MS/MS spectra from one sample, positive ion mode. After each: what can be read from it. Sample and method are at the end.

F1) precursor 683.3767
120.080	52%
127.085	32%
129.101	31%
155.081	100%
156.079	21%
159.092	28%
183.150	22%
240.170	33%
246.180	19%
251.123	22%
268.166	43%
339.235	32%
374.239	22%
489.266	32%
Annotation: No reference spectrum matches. No formula scored well. Low-mass fragments fit 159.092 C10H11N2+, 120.080 C8H10N+. It comes off at 224 s.

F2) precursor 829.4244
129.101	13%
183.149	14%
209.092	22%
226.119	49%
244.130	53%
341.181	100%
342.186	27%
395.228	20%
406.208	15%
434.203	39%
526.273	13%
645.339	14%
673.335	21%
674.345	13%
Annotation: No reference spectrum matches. No formula scored well. It comes off at 246 s.

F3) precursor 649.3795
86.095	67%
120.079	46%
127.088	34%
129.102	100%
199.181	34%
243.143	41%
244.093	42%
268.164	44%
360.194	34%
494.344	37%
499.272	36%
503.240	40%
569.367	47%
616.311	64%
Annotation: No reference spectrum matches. No formula scored well. It comes off at 246 s.

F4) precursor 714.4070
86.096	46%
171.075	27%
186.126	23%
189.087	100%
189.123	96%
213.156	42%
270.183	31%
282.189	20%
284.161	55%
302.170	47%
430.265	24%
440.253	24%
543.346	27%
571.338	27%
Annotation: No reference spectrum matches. No formula scored well. Low-mass fragments fit 86.096 C5H12N+. It comes off at 265 s.

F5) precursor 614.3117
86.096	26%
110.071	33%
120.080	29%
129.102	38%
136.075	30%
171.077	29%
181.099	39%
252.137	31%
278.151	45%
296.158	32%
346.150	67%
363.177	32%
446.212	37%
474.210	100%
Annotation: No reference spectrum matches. No formula scored well. Low-mass fragments fit 120.080 C8H10N+, 110.071 C5H8N3+, 86.096 C5H12N+. It comes off at 211 s.

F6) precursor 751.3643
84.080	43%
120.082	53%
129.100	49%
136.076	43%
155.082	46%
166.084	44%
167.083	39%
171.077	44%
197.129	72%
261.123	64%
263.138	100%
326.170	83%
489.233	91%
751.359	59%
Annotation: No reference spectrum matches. No formula scored well. Low-mass fragments fit 136.076 C8H10NO+, 84.080 C5H10N+. It comes off at 216 s.

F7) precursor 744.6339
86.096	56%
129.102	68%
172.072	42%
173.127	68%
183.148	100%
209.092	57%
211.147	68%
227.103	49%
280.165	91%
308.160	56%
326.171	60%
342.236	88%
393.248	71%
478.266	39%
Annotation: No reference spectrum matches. No formula scored well. Low-mass fragments fit 86.096 C5H12N+. It comes off at 258 s.

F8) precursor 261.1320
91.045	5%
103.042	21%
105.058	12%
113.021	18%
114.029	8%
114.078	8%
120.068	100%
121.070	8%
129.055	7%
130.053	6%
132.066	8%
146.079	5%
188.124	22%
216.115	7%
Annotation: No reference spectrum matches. No formula scored well. Low-mass fragments fit 129.055 C6H9O3+. It comes off at 235 s.

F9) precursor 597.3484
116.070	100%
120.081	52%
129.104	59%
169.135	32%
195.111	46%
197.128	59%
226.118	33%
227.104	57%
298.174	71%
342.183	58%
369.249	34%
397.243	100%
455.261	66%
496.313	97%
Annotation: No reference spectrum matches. No formula scored well. Low-mass fragments fit 120.081 C8H10N+, 116.070 C5H10NO2+. It comes off at 257 s.

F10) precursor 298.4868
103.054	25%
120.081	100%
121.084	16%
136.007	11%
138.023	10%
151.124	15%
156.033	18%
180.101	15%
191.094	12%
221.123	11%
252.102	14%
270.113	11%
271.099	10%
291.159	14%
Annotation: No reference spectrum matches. No formula scored well. It comes off at 239 s.

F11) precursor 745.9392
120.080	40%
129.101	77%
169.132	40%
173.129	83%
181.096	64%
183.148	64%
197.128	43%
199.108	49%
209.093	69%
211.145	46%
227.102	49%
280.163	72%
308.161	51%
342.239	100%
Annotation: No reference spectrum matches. No formula scored well. Low-mass fragments fit 120.080 C8H10N+. It comes off at 260 s.

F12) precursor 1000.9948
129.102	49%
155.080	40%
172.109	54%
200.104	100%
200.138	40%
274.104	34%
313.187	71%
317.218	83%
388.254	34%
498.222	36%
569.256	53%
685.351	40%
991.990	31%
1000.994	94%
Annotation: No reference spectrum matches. No formula scored well. It comes off at 207 s.

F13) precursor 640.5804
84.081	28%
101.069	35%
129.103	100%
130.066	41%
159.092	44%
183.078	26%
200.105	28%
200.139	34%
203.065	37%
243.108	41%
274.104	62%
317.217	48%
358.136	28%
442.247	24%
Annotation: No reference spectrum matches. No formula scored well. Low-mass fragments fit 159.092 C10H11N2+, 129.103 C6H13N2O+, 84.081 C5H10N+. It comes off at 252 s.

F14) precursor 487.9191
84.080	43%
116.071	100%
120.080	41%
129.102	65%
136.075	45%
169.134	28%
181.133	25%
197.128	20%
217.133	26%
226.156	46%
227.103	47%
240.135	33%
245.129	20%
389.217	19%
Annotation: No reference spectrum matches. No formula scored well. Low-mass fragments fit 169.134 C9H17N2O+, 120.080 C8H10N+, 116.071 C5H10NO2+, 84.080 C5H10N+. It comes off at 206 s.

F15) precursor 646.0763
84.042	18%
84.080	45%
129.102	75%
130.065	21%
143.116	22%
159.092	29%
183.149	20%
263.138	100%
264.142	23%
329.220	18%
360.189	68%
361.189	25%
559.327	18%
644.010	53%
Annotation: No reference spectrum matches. No formula scored well. Low-mass fragments fit 130.065 C9H8N+, 84.080 C5H10N+. It comes off at 255 s.

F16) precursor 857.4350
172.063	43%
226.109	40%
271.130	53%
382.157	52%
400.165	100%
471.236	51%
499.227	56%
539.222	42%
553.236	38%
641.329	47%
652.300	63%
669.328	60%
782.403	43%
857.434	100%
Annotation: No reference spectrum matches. No formula scored well. Neutral losses: C2H5NO2 to 782.403. It comes off at 204 s.

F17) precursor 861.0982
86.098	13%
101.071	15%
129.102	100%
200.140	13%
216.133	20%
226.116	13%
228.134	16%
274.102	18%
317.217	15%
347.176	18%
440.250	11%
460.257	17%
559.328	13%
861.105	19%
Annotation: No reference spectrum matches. No formula scored well. Low-mass fragments fit 101.071 C4H9N2O+. It comes off at 254 s.

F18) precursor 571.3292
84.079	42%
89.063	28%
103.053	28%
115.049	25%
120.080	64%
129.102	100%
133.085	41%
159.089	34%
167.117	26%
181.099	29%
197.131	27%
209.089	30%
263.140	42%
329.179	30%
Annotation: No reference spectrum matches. No formula scored well. Low-mass fragments fit 120.080 C8H10N+, 115.049 C4H7N2O2+, 103.053 C8H7+. It comes off at 245 s.

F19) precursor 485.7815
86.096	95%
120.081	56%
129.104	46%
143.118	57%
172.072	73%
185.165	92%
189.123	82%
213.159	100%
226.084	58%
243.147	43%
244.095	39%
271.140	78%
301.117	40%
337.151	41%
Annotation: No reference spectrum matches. No formula scored well. Low-mass fragments fit 120.081 C8H10N+, 86.096 C5H12N+. It comes off at 214 s.

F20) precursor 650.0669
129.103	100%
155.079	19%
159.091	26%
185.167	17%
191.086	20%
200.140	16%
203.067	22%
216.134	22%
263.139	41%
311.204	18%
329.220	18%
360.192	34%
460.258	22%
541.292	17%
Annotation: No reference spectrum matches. No formula scored well. Low-mass fragments fit 159.091 C10H11N2+, 129.103 C6H13N2O+. It comes off at 254 s.

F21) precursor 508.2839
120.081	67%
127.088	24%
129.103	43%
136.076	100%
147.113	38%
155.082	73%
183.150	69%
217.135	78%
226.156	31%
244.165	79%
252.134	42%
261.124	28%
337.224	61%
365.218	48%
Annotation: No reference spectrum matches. No formula scored well. Low-mass fragments fit 136.076 C8H10NO+, 129.103 C6H13N2O+, 120.081 C8H10N+. It comes off at 208 s.

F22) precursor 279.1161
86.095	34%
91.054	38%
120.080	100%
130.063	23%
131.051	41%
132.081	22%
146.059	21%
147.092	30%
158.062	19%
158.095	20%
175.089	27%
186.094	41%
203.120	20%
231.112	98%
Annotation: Best ion formula, uncertain: C14H19N2O2S+. It comes off at 211 s.

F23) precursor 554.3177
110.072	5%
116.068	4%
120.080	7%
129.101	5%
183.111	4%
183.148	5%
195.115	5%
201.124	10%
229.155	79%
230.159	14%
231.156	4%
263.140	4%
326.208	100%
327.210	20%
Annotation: Likely formula C26H43N5O8 ([M+H]+, ion C26H44N5O8+). Likely class: Polypeptides. Estimated probability 0.89. It comes off at 212 s.
Assigned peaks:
110.072 C5H8N3+
120.080 C8H10N+
129.101 C6H13N2O+
183.148 C10H19N2O+
201.124 C9H17N2O3+
229.155 C11H21N2O3+
263.140 C14H19N2O3+
326.208 C16H28N3O4+
Ranked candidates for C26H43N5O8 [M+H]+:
CCC(C)C(NC(=O)C1CCCN1C(=O)C1CCCN1C(=O)C(NC(=O)C(N)CC(=O)O)C(C)CC)C(=O)O (in silico): 8%
CCC(C)C(NC(=O)C(N)CC(=O)O)C(=O)N1CCCC1C(=O)N1CCCC1C(=O)NC(CC(C)C)C(=O)O (in silico): 3%
something else: 89%

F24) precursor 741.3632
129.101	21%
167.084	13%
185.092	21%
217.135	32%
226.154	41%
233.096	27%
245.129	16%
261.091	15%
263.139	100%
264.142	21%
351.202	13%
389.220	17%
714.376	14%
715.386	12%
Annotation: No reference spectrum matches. No formula scored well. It comes off at 241 s.

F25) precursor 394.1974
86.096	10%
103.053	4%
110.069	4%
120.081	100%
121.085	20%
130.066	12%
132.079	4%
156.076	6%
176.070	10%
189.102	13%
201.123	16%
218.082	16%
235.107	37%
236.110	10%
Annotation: Best ion formula, uncertain: C19H28N3O6+. Estimated probability 0.61. It comes off at 208 s.
Assigned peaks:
86.096 C5H12N+
120.081 C8H10N+
156.076 C6H10N3O2+
176.070 C10H10NO2+
189.102 C11H13N2O+
201.123 C9H17N2O3+
218.082 C12H12NO3+
235.107 C12H15N2O3+
Ranked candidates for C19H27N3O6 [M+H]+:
Phe-Asp-Ile, CCC(C)C(NC(=O)C(CC(=O)O)NC(=O)C(N)Cc1ccccc1)C(=O)O: 21%
Asp-Phe-Ile, CCC(C)C(NC(=O)C(Cc1ccccc1)NC(=O)C(N)CC(=O)O)C(=O)O: 9%
Phe-Asp-Leu, CC(C)CC(NC(=O)C(CC(=O)O)NC(=O)C(N)Cc1ccccc1)C(=O)O: 7%
Asp-Phe-Leu, CC(C)CC(NC(=O)C(Cc1ccccc1)NC(=O)C(N)CC(=O)O)C(=O)O: 6%
something else: 57%

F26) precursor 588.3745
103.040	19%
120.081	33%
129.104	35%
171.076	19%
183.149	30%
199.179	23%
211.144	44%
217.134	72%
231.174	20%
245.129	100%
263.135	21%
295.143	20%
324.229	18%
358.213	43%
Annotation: Best ion formula, uncertain: C31H50N5O6+. Estimated probability 0.83. It comes off at 248 s.
Assigned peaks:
120.081 C8H10N+
171.076 C7H11N2O3+
183.149 C10H19N2O+
211.144 C11H19N2O2+
217.134 C13H17N2O+
231.174 C16H23O+
245.129 C14H17N2O2+
263.135 C9H19N4O5+
358.213 C20H28N3O3+
Ranked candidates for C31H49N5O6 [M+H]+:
CCC(C)C(NC(=O)C(NC(=O)C1CCCN1C(=O)C(N)Cc1ccccc1)C(C)CC)C(=O)NC(C(=O)O)C(C)C: 10%
CCC(C)C(NC(=O)C1CCCN1C(=O)C(N)Cc1ccccc1)C(=O)NC(CC(C)C)C(=O)NC(C(=O)O)C(C)C: 8%
something else: 82%

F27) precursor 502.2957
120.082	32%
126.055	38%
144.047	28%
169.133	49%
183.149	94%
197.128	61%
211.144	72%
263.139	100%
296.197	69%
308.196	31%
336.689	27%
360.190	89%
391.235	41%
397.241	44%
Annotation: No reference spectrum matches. No formula scored well. Low-mass fragments fit 126.055 C6H8NO2+. It comes off at 267 s.

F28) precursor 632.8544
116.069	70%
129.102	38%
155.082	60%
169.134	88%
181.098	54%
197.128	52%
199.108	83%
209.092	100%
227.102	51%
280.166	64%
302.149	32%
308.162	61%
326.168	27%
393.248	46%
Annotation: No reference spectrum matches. No formula scored well. Low-mass fragments fit 169.134 C9H17N2O+. It comes off at 223 s.

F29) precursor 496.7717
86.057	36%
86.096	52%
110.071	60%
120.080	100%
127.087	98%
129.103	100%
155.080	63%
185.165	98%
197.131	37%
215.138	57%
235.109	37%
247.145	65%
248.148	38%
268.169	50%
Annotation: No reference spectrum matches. No formula scored well. Low-mass fragments fit 129.103 C6H13N2O+, 127.087 C6H11N2O+, 120.080 C8H10N+, 110.071 C5H8N3+, 86.096 C5H12N+. It comes off at 215 s.

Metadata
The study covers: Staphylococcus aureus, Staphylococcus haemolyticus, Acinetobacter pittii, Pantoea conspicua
Mass spectrometer: maXis
Study design: Bacterial isolates from the International Space Station were extracted with 50% methanol and profiled by C18 LC-MS/MS in positive mode. The study pairs metabolomic data with metagenomes of each isolate. Runs include isolate samples, solvent and resuspension buffer blanks.
Extract: 50% methanol
Material: bacterial isolate extract
Method: C18 reversed phase, positive mode, maXis Impact
Data set: Metabolome vs Metagenome Project
MassIVE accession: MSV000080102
